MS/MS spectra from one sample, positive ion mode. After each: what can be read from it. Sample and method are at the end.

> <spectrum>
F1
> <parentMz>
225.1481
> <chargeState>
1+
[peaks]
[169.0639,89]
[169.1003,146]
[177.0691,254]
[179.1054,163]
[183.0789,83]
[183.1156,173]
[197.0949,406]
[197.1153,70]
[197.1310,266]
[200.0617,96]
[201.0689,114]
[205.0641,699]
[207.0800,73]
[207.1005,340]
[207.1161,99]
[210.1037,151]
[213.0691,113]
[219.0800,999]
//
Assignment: The ion is C13H21O3+. A better scan would help confirm this. RT 279 s.

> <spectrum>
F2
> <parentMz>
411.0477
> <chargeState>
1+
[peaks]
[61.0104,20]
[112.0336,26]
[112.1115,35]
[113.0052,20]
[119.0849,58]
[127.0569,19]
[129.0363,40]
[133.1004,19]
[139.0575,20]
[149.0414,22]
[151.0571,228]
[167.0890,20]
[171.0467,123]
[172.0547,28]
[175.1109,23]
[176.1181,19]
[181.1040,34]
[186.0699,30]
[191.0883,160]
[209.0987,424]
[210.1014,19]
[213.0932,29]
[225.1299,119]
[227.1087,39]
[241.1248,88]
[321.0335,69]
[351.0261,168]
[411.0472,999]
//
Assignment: Losses from the precursor: C2H4O2 to 351.0261. Small ions: 119.0849 C9H11+, 112.1115 C7H14N+. Tentative formulas, best first: C16H20BrN4O2S+ (88% of fragment height). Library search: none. RT 279 s.

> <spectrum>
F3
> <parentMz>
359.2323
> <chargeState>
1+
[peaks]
[85.0392,44] (C3H5N2O+)
[107.0849,65] (C8H11+)
[122.0958,75] (C8H12N+)
[133.1006,110] (C10H13+)
[135.0796,127] (C9H11O+)
[149.0954,206] (C10H13O+)
[161.0954,169] (C11H13O+)
[164.1062,173] (C10H14NO+)
[172.0749,50] (C11H10NO+)
[176.1060,99] (C11H14NO+)
[178.1217,105] (C11H16NO+)
[196.1325,189] (C11H18NO2+)
[204.1006,71] (C12H14NO2+)
[205.1326,957] (C12H17N2O+)
[223.1449,43]
[233.1280,64] (C13H17N2O2+)
[251.1383,106] (C13H19N2O3+)
[253.1218,44]
[256.1899,204] (C14H26NO3+)
[264.1219,120]
[295.1317,45]
[299.1291,59]
[313.1422,101]
[327.1294,53]
[341.1375,91]
[341.1761,59]
[341.2203,61] (C21H29N2O2+ (H2O lost))
[359.2312,999] (C21H31N2O3+ (precursor))
//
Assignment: The ion is C21H31N2O3+. A better scan would help confirm this. RT 282 s.

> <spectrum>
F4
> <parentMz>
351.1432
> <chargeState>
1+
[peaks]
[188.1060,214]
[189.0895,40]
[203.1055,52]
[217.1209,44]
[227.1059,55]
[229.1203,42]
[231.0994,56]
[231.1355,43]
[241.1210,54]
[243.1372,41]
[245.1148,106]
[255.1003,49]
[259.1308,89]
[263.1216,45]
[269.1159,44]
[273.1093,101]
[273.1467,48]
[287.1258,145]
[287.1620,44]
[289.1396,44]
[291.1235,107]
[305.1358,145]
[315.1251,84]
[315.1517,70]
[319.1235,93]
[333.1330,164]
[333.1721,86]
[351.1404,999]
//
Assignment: The ion is C18H23O7+. RT 283 s.

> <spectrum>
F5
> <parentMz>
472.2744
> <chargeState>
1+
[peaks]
[117.0539,999] (C5H9O3+)
[128.0694,46]
[161.0806,147] (C7H13O4+)
[436.2494,60]
[440.1848,50]
[440.2387,110]
[454.2576,45]
//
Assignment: Tentative composition C20H42NO11+. RT 284 s.
Ranked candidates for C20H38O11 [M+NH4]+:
CCOC(=O)CCOCCOCCOCCOCCOCCOCCOCC(=O)OC: 18%
CCOC(=O)CCOCCOCCOCCOCCOCCOCCOCCC(=O)O: 3%
not listed: 79%

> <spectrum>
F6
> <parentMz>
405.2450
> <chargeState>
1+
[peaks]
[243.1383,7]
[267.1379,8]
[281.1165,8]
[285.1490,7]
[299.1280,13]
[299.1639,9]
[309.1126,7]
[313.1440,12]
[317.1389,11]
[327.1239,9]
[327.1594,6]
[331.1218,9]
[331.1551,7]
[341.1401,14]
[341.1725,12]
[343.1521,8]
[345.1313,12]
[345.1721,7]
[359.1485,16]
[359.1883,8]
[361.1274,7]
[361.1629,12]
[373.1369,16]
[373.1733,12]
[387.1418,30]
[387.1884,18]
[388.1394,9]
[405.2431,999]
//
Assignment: The ion is C18H38NaO8+. Another ion of the same compound would help confirm this. RT 285 s.

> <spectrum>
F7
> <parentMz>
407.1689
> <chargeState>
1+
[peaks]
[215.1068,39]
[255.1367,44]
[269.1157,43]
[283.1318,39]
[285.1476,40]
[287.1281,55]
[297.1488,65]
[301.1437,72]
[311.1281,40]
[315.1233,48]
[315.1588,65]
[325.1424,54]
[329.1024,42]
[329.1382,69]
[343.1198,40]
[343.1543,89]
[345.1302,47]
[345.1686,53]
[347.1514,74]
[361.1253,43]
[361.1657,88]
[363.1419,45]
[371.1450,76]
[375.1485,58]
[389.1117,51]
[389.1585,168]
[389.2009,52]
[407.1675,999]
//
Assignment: Tentative composition C21H27O8+. A better scan would help confirm this. RT 290 s.

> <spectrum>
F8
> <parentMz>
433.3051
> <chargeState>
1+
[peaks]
[138.1269,23] (C9H16N+)
[150.1276,12] (C10H16N+)
[156.1011,42] (C8H14NO2+)
[161.1318,14] (C12H17+)
[168.0890,10]
[170.1167,61] (C9H16NO2+)
[194.1171,17] (C11H16NO2+)
[196.1323,35] (C11H18NO2+)
[203.1415,19] (C14H19O+)
[260.2002,12] (C17H26NO+)
[323.1635,10]
[327.1213,11]
[327.1581,10]
[341.1401,10]
[355.1550,10]
[361.1814,10]
[369.1702,16]
[387.1788,10]
[389.1581,15]
[401.1695,13]
[415.1347,13]
[415.1785,23]
[415.2938,244] (C25H39N2O3+ (H2O lost))
[416.1719,13]
[416.2976,34]
[433.3045,999] (C25H41N2O4+ (precursor))
//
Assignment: Tentative composition C25H41N2O4+. A better scan would help confirm this. RT 297 s.

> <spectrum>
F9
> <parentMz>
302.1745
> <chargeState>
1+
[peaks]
[74.0595,84] (C3H8NO+)
[135.0797,668] (C9H11O+ (*C(C)(C)c1ccc(O)cc1))
[220.9822,41]
[222.9800,36]
[241.1197,33]
[242.0900,58]
[242.1198,34]
[255.1365,29] (C17H19O2+ (CH5NO lost))
[256.1379,42]
[267.1366,138] (C18H19O2+ (H2O + NH3 lost))
[274.1449,30]
[284.1314,45]
[302.1733,999] (C18H24NO3+ (precursor))
//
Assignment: [M+H]+ of C18H23NO3, probably 4-[2-[4-(3-amino-2-hydroxypropoxy)phenyl]propan-2-yl]phenol, CC(C)(c1ccc(O)cc1)c1ccc(OCC(O)CN)cc1. Class: Benzene and substituted derivatives. RT 300 s.
Ranked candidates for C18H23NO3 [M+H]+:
4-[2-[4-(3-amino-2-hydroxypropoxy)phenyl]propan-2-yl]phenol, CC(C)(c1ccc(O)cc1)c1ccc(OCC(O)CN)cc1: 73%
not listed: 27%

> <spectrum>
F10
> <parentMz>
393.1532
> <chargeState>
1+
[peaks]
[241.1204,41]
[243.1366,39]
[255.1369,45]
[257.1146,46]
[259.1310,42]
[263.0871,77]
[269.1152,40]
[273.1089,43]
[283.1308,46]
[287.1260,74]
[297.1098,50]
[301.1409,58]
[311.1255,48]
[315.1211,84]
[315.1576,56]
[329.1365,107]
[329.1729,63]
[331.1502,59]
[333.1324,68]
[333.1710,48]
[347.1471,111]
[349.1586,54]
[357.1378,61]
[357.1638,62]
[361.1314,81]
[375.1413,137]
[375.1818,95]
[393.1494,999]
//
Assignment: Losses from the precursor: H2O to 375.1413, CH2O2 to 347.1471, CH2O2 + H2O to 329.1365. Tentative formulas, best first: C20H25O8+ (61% of fragment height). The first would be C20H24O8 as [M+H]+. Under C20H25O8+: main product ions: 375.1413 C20H23O7+, 347.1471 C19H23O6+, 333.1324 C18H21O6+, 329.1365 C19H21O5+, 315.1576 C19H23O4+, 315.1211 C18H19O5+, 311.1255 C19H19O4+, 301.1409 C18H21O4+, 297.1098 C18H17O4+, 287.1260 C17H19O4+, 283.1308 C18H19O3+, 269.1152 C17H17O3+, 259.1310 C16H19O3+, 255.1369 C17H19O2+, 243.1366 C16H19O2+, 241.1204 C16H17O2+. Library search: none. RT 304 s.

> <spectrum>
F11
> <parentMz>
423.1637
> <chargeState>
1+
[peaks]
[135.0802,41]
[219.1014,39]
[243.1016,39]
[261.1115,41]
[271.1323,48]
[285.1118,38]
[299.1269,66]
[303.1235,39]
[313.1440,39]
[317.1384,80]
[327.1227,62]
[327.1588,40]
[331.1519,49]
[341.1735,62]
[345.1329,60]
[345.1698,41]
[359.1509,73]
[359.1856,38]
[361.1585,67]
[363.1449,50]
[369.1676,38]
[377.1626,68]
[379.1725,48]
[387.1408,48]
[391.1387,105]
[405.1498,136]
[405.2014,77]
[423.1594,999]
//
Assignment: Losses from the precursor: 2 H2O to 387.1408, CO2 to 379.1725. Small ions: 135.0802 C9H11O+. Formula: undetermined. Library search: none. RT 304 s.

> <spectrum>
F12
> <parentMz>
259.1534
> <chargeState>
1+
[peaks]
[97.1006,41] (C7H13+)
[125.0955,69] (C8H13O+)
[197.1164,60] (C11H17O3+ (C2H6O2 lost))
[215.1269,704] (C11H19O4+ (C2H4O lost))
[259.1527,999] (C13H23O5+ (precursor))
//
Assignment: C13H23O5+; most likely C13H22O5 as [M+H]+. No structure assigned. RT 305 s.
Ranked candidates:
1,4,7-trioxacyclohexadecane-8,16-dione, O=C1CCCCCCCC(=O)OCCOCCO1 as [M+H]+: 54%
9-[2-(2-hydroxyethoxy)ethoxy]-9-oxononanoic acid, O=C(O)CCCCCCCC(=O)OCCOCCO as [M+H-H2O]+: 5%
bis(2-hydroxyethyl) nonanedioate, O=C(CCCCCCCC(=O)OCCO)OCCO as [M+H-H2O]+: 4%
not listed: 37%

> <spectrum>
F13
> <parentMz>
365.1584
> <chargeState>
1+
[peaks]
[217.1217,49] (C14H17O2+)
[227.1057,36] (C15H15O2+)
[231.1004,35] (C14H15O3+)
[231.1371,54] (C15H19O2+)
[241.1219,52] (C16H17O2+)
[245.1148,50]
[255.1362,43] (C17H19O2+)
[257.1525,35] (C17H21O2+)
[259.1301,68]
[269.1160,36] (C17H17O3+ (C2H8O4 lost))
[273.1082,42]
[273.1456,55]
[277.1404,45]
[283.1311,48] (C18H19O3+ (CH6O4 lost))
[287.1271,94] (C17H19O4+ (C2H6O3 lost))
[301.1430,95] (C18H21O4+ (CH2O2 + H2O lost))
[305.1360,82] (C17H21O5+ (C2H4O2 lost))
[315.1255,36]
[319.1526,136] (C18H23O5+ (CH2O2 lost))
[321.1290,40]
[329.1377,69] (C19H21O5+ (2 H2O lost))
[329.1744,54]
[333.1397,80]
[337.1760,39]
[347.1120,46]
[347.1487,180]
[347.1864,44]
[365.1569,999] (C19H25O7+ (precursor))
//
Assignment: C19H25O7+; most likely C19H24O7 as [M+H]+. No structure assigned. RT 306 s.

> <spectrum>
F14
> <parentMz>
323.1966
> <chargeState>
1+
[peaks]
[83.0850,57] (C6H11+)
[126.0906,870] (C7H12NO+)
[166.0854,392] (C9H12NO2+)
[198.1115,110] (C10H16NO3+)
[217.1207,41] (C14H17O2+)
[245.1156,62] (C15H17O3+ (C2H10N2O lost))
[259.1313,76] (C16H19O3+ (CH8N2O lost))
[277.1396,61]
[287.1262,47]
[291.1689,999] (C16H23N2O3+ (CH4O lost))
[305.1376,98]
[323.1935,88] (C17H27N2O4+ (precursor))
//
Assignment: The ion is C17H27N2O4+. A better scan would help confirm this. RT 307 s.

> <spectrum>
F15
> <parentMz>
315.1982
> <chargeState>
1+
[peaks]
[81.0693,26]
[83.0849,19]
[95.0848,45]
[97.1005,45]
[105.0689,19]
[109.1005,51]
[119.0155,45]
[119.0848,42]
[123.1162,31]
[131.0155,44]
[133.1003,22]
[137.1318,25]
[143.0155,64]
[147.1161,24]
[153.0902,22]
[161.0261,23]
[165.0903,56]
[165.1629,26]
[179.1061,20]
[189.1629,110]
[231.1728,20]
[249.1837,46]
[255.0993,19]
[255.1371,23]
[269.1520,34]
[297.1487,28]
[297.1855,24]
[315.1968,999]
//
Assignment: Losses from the precursor: H2O to 297.1855. Tentative formulas, best first: C17H31O3S+ (87% of fragment height). Under C17H31O3S+: assigned ions: 297.1855 C17H29O2S+, 249.1837 C16H25O2+, 231.1728 C16H23O+, 189.1629 C14H21+, 179.1061 C11H15O2+, 165.1629 C12H21+, 165.0903 C10H13O2+, 161.0261 C6H9O3S+, 153.0902 C9H13O2+, 147.1161 C11H15+, 143.0155 C6H7O2S+, 137.1318 C10H17+, 133.1003 C10H13+, 131.0155 C5H7O2S+, 123.1162 C9H15+, 119.0848 C9H11+, 119.0155 C4H7O2S+, 109.1005 C8H13+, 105.0689 C8H9+, 97.1005 C7H13+, 95.0848 C7H11+, 83.0849 C6H11+, 81.0693 C6H9+. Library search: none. RT 308 s.

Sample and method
Source given for the study: environmental samples
Mass spectrometer: LTQ Orbitrap Elite
This injection: site: Imperial Beach; setting: pier ocean water; material: seawater or river water; latitude and longitude as deposited: 32.58 N, 117.14 W; method: LC-MS/MS positive mode, LTQ Orbitrap Elite; extract: PPL solid-phase extraction
Dataset: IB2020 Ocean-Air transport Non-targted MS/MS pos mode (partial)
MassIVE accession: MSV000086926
